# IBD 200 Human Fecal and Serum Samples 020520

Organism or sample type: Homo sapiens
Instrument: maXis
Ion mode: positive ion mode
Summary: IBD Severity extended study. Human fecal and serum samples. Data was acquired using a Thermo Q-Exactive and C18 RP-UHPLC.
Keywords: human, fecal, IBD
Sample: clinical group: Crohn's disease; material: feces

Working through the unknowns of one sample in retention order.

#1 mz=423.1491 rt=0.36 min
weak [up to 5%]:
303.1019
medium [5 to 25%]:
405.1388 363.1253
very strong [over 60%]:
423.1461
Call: Losses from the precursor: H2O to 405.1388, C2H4O2 to 363.1253. Ion C15H28NaO12+, likely [M+Na]+ of C15H28O12; structure open. A better scan would help confirm this.

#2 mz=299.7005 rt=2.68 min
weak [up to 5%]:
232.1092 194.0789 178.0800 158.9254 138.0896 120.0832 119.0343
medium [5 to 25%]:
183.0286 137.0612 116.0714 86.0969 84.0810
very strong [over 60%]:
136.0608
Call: By mass alone: 86.0969 C5H12N+, 84.0810 C5H10N+. Formula: undetermined. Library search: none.

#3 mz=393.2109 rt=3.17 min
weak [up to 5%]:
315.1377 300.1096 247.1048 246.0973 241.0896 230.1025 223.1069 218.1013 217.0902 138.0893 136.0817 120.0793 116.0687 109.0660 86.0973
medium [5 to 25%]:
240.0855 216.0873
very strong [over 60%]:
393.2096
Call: Ion C19H29N4O5+, likely [M+H]+ of C19H28N4O5; structure open. Likely class: Polypeptides. A better scan would help confirm this.

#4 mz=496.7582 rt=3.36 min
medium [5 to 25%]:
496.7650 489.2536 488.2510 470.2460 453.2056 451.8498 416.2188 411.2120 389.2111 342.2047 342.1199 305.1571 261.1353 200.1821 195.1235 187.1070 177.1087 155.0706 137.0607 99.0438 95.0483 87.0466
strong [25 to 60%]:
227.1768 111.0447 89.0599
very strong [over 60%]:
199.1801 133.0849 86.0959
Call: By mass alone: 89.0599 C4H9O2+, 86.0959 C5H12N+. Often a marker: 89.0599 (polyethylene glycol unit), 86.0959 (leucine or isoleucine immonium); isomers are possible. Formula: undetermined. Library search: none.

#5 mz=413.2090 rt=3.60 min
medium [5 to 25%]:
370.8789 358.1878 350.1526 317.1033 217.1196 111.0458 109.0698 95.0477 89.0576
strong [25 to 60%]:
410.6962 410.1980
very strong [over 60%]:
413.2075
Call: Tentative composition C23H29N2O5+. Another ion of the same compound would help confirm this.

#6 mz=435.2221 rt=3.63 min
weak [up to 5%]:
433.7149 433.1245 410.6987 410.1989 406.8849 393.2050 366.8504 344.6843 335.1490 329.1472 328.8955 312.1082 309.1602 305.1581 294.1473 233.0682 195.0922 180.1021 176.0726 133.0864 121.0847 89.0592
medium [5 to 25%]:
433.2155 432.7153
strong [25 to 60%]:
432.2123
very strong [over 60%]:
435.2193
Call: By mass alone: 121.0847 C5H13O3+, 89.0592 C4H9O2+. Formula: undetermined. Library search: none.

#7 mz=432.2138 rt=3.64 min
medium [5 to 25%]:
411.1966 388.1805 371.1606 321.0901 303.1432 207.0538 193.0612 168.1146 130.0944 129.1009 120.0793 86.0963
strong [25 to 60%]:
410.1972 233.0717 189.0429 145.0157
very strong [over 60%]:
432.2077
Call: Likely N-acetylphenylalanine, CC(=O)NC(Cc1ccccc1)C(=O)O (C11H13NO3, [2M+NH4]+). Likely class: Carboxylic acids and derivatives. Another ion of the same compound would help confirm this.

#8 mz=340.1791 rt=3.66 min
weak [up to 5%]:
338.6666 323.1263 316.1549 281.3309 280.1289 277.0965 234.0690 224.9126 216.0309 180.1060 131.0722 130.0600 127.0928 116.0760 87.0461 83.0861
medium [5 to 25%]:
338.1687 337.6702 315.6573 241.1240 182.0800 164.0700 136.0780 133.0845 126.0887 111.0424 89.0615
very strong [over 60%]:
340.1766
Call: By mass alone: 89.0615 C4H9O2+, 83.0861 C6H11+. Often a marker: 89.0615 (polyethylene glycol unit); isomers are possible. Formula: undetermined. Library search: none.

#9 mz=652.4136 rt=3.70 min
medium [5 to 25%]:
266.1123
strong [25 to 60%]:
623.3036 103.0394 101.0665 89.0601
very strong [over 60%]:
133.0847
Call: Peaks explained: 133.0847 C6H13O3+, 103.0394 C4H7O3+, 89.0601 C4H9O2+. Likely HO-PEG14-OH, OCCOCCOCCOCCOCCOCCOCCOCCOCCOCCOCCOCCOCCOCCO (C28H58O15, [M+NH4]+).
Candidates for C28H58O15 [M+NH4]+, with the chance of each: HO-PEG14-OH, OCCOCCOCCOCCOCCOCCOCCOCCOCCOCCOCCOCCOCCOCCO: 79% | something else: 21%

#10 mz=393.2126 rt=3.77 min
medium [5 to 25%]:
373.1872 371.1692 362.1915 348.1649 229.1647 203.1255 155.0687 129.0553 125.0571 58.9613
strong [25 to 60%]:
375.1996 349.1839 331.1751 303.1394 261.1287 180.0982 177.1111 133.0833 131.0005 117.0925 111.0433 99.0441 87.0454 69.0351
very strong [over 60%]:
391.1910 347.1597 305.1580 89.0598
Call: Losses from the precursor: H2O to 375.1996. By mass alone: 117.0925 C6H13O2+, 89.0598 C4H9O2+, 87.0454 C4H7O2+, 69.0351 C4H5O+. Often a marker: 89.0598 (polyethylene glycol unit); isomers are possible. Formula candidates: C19H29N4O5+, score 0.12. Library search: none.

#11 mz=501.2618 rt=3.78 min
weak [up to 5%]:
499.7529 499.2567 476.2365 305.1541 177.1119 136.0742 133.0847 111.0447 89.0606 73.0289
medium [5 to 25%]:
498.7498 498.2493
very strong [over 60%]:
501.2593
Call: By mass alone: 89.0606 C4H9O2+, 73.0289 C3H5O2+. Often a marker: 89.0606 (polyethylene glycol unit); isomers are possible. Formula: undetermined. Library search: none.

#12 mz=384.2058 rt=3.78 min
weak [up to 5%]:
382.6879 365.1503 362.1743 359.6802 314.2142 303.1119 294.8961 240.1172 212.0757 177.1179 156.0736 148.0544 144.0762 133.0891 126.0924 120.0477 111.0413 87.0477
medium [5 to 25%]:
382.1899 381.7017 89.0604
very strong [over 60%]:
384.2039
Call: Tentative composition C19H30NO7+. This spectrum alone may not be enough to confirm it.

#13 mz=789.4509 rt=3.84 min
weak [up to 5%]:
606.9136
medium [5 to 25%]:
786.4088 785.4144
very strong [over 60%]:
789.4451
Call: Tentative composition C34H70NaO18+. A better scan would help confirm this.

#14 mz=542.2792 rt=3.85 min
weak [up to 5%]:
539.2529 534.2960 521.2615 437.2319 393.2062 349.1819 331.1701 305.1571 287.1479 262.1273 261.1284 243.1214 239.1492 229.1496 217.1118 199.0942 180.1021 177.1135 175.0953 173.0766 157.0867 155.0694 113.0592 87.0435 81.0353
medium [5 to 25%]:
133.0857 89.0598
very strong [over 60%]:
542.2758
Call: By mass alone: 89.0598 C4H9O2+, 87.0435 C4H7O2+, 81.0353 C5H5O+. Often a marker: 89.0598 (polyethylene glycol unit); isomers are possible. Formula: undetermined. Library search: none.

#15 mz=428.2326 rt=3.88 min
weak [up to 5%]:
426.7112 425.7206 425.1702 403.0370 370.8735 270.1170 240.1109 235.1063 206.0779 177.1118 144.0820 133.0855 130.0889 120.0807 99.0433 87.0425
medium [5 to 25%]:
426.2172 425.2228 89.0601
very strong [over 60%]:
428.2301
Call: By mass alone: 89.0601 C4H9O2+, 87.0425 C4H7O2+. Often a marker: 89.0601 (polyethylene glycol unit); isomers are possible. Formula: undetermined. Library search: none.
